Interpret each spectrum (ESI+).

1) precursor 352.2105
70.0654 999 C4H8N+
72.0810 351 C4H10N+
84.0808 298 C5H10N+
87.0553 303
91.0542 178 C7H7+
120.0806 857 C8H10N+
129.1019 346
130.0650 404 C9H8N+
130.0863 324 C6H12NO2+
147.1126 566
169.1333 427
171.1494 114
172.0757 156 C11H10NO+
175.0867 358
195.0144 94
197.1282 355
199.0459 109
200.0712 170
215.2149 108
217.0967 153
227.1826 104
234.1235 389
235.1249 105
246.1805 252
296.1967 122
297.1224 129
345.2475 213
352.2125 236 C17H31NNaO5+ precursor
Annotation: Likely formula C17H31NO5 ([M+Na]+, ion C17H31NNaO5+). Class: Fatty Acyls. Another ion of the same compound would help confirm this. Estimated probability 0.85. RT 156 s.

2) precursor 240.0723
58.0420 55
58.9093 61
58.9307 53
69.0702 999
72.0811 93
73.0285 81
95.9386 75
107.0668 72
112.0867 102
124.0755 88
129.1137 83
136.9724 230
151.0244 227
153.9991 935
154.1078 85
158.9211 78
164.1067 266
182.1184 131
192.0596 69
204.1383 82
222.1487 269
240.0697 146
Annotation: Candidate ion formulas, none certain: C8H18NO3S2+ 0.43. Fragments with one fitting formula: 124.0755 C7H10NO+, 112.0867 C5H10N3+, 73.0285 C3H5O2+. RT 37 s.

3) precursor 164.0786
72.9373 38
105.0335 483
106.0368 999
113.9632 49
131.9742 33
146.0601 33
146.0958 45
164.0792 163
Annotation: Composition C10H11O2+; not identified further. What was isolated is the M+1 isotope of that ion. RT 73 s.

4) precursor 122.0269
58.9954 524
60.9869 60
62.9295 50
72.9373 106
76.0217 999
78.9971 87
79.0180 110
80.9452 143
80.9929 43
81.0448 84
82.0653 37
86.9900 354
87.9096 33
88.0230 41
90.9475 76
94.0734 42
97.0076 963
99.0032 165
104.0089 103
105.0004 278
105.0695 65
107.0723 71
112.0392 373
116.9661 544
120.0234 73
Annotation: Losses from the precursor: NH3 to 105.0004, H2O + NH3 to 86.9900, CH2O2 to 76.0217. RT 93 s.

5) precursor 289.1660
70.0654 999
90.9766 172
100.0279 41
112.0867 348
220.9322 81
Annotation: Candidate ion formulas, none certain: C15H21N4O2+ 0.21. Fragments with one fitting formula: 112.0867 C5H10N3+, 70.0654 C4H8N+. RT 123 s.

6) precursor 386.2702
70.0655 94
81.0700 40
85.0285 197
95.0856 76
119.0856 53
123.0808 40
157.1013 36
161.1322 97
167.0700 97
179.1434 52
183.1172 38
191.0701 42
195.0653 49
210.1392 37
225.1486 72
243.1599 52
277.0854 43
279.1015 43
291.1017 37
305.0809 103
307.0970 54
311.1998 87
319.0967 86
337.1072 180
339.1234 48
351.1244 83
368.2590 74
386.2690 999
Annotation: Losses from the precursor: H2O to 368.2590. Fragments with one fitting formula: 161.1322 C12H17+, 157.1013 C12H13+, 123.0808 C8H11O+, 119.0856 C9H11+, 95.0856 C7H11+, 85.0285 C4H5O2+, 81.0700 C6H9+, 70.0655 C4H8N+. RT 237 s.

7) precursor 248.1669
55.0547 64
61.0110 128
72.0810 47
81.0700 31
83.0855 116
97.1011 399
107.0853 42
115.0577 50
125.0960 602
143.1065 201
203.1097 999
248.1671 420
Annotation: Candidate ion formulas, none certain: C12H26NO2S+ 0.45. Losses from the precursor: C2H7N to 203.1097. Fragments with one fitting formula: 143.1065 C8H15O2+, 97.1011 C7H13+, 83.0855 C6H11+, 55.0547 C4H7+. RT 208 s.

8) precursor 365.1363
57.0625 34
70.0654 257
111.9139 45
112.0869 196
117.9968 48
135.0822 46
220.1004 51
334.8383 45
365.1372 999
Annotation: Fragments with one fitting formula: 112.0869 C5H10N3+, 70.0654 C4H8N+. RT 168 s.

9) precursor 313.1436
79.0546 158 C6H7+
81.0703 156 C6H9+
91.0543 218 C7H7+
93.0697 211 C7H9+
105.0698 198 C8H9+
107.0489 137 C7H7O+
107.0855 162 C8H11+
119.0854 142 C9H11+
121.1011 203 C9H13+
131.0858 121 C10H11+
135.1168 419 C10H15+
137.0591 358 C8H9O2+
143.0853 141 C11H11+
145.1011 152 C11H13+
147.1174 158 C11H15+
151.0388 280 C8H7O3+
151.0754 999 C9H11O2+
157.1011 146 C12H13+
159.1171 193 C12H15+
171.1167 171 C13H15+
173.1326 137 C13H17+
185.1322 167 C14H17+
189.0912 573 C12H13O2+
209.1319 140 C16H17+
253.1944 198
277.1948 218
295.2053 299
313.1434 186 C19H21O4+ precursor
Annotation: Tentative composition C19H21O4+. Estimated probability 0.85. RT 218 s.

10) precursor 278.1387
55.0549 31 C4H7+
71.9870 11
83.0490 21 C5H7O+
94.0653 61 C6H8N+
100.0757 93 C5H10NO+
101.0597 41 C5H9O2+
108.0445 21 C6H6NO+
108.0798 15 C7H10N+
124.0868 63
131.0489 16 C9H7O+
136.0757 38 C8H10NO+
146.0362 32
156.0112 51
161.0597 328 C10H9O2+
163.0758 59 C10H11O2+
178.0860 72 C10H12NO2+
204.0439 119
205.0864 17 C12H13O3+ (loss of C3H7NO)
223.0959 37 C12H15O4+ (loss of C3H5N)
260.1646 14
262.1068 17 C14H16NO4+ (loss of CH4)
278.1384 999 C15H20NO4+ precursor
Annotation: Tentative composition C15H20NO4+. Estimated probability 0.76. RT 145 s.

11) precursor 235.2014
84.9598 36
90.9766 72
98.9190 164
98.9752 42
104.1069 999 C5H14NO+
123.0790 201
162.9907 36
166.9629 50
206.9551 55
225.0283 31
Annotation: Tentative composition C11H27N2O3+. Another ion of the same compound would help confirm this. Estimated probability 0.76. RT 17 s.

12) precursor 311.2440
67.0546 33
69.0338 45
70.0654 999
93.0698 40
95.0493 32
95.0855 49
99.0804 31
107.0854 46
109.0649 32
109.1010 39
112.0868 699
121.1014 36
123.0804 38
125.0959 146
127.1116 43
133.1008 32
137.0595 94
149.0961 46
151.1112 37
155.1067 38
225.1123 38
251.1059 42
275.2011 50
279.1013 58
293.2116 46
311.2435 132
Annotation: Candidate ion formulas, none certain: C16H31N4O2+ 0.39. Fragments with one fitting formula: 112.0868 C5H10N3+, 70.0654 C4H8N+. RT 223 s.

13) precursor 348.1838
71.0495 266 C4H7O+
81.0702 60 C6H9+
93.0697 105 C7H9+
95.0855 75 C7H11+
99.0803 56 C6H11O+
107.0858 209 C8H11+
109.1011 170 C8H13+
113.0964 72 C7H13O+
119.0842 39
121.1009 108 C9H13+
125.0959 230 C8H13O+
126.0218 212 C2H8NO3S+
127.0756 40 C7H11O2+
133.1005 52 C10H13+
135.0800 40 C9H11O+
135.1167 162 C10H15+
137.0960 278 C9H13O+
145.1012 75 C11H13+
149.0962 39
149.1322 88 C11H17+
163.1116 121 C11H15O+
177.1632 109 C13H21+
187.1471 98 C14H19+
205.1588 445 C14H21O+
221.1853 41
223.1691 999 C14H23O2+
330.2065 50
348.1820 554 C16H30NO5S+ precursor
Annotation: Likely formula C16H29NO5S ([M+H]+, ion C16H30NO5S+). Estimated probability 0.76. RT 174 s.

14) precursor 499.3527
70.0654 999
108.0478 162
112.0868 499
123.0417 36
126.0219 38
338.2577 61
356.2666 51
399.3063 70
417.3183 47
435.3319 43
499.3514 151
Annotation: Fragments with one fitting formula: 112.0868 C5H10N3+, 70.0654 C4H8N+. RT 243 s.

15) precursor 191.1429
55.0545 71 C4H7+
69.0701 131 C5H9+
81.0700 89 C6H9+
91.0541 125 C7H7+
93.0699 154 C7H9+ (loss of C6H10O)
95.0855 111 C7H11+ (loss of C6H8O)
105.0698 266 C8H9+ (loss of C5H10O)
107.0854 233 C8H11+ (loss of C5H8O)
109.0643 73 C7H9O+ (loss of C6H10)
119.0487 75 C8H7O+ (loss of C5H12)
119.0852 163 C9H11+ (loss of C4H8O)
121.0648 179 C8H9O+ (loss of C5H10)
121.1012 232 C9H13+ (loss of C4H6O)
131.0491 650
131.0854 581 C10H11+ (loss of C3H8O)
133.1011 878 C10H13+ (loss of C3H6O)
135.0804 328 C9H11O+ (loss of C4H8)
145.0651 109
145.1012 314 C11H13+ (loss of C2H6O)
147.1167 264 C11H15+ (loss of C2H4O)
149.0597 999
149.0957 115 C10H13O+ (loss of C3H6)
149.1325 299 C11H17+ (loss of C2H2O)
158.1086 86
163.0754 94
173.0962 428
173.1323 531 C13H17+ (loss of H2O)
191.1423 900 C13H19O+ precursor
Annotation: Composition C13H19O+; not identified further. Estimated probability 1.00. RT 158 s.

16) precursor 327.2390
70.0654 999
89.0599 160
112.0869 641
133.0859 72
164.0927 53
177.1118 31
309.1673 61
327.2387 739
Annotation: Candidate ion formulas, none certain: C16H31N4O3+ 0.72. The first would be C16H30N4O3 as [M+H]+. Assuming C16H31N4O3+: fragments: 112.0869 C5H10N3+, 70.0654 C4H8N+. RT 139 s.

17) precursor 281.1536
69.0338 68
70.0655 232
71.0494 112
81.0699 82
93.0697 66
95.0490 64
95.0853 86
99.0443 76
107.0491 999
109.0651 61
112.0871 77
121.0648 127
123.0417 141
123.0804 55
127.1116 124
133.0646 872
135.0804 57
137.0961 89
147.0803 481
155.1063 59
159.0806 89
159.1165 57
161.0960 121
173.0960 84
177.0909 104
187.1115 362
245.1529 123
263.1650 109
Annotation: Fragments with one fitting formula: 159.1165 C12H15+, 137.0961 C9H13O+, 135.0804 C9H11O+, 127.1116 C8H15O+, 123.0804 C8H11O+, 121.0648 C8H9O+, 112.0871 C5H10N3+, 109.0651 C7H9O+, 107.0491 C7H7O+, 99.0443 C5H7O2+, 95.0853 C7H11+, 95.0490 C6H7O+, 93.0697 C7H9+, 81.0699 C6H9+, 71.0494 C4H7O+, 70.0655 C4H8N+, 69.0338 C4H5O+. RT 202 s.

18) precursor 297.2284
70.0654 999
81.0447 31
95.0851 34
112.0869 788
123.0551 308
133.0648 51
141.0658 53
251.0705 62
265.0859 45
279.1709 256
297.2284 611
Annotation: Candidate ion formulas, none certain: C15H29N4O2+ 0.69. The first would be C15H28N4O2 as [M+H]+. Assuming C15H29N4O2+: peaks explained: 141.0658 C6H9N2O2+, 133.0648 C9H9O+, 123.0551 C6H7N2O+, 112.0869 C5H10N3+, 70.0654 C4H8N+. RT 165 s.

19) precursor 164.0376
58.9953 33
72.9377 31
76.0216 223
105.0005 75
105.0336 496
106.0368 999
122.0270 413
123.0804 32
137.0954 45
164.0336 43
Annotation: Likely formula C5H9NO3S ([M+H]+, ion C5H10NO3S+). Some main peaks are unassigned, so the spectrum may be mixed. RT 92 s.

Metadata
Source given for the study: environmental samples
Instrument: Q Exactive
Method: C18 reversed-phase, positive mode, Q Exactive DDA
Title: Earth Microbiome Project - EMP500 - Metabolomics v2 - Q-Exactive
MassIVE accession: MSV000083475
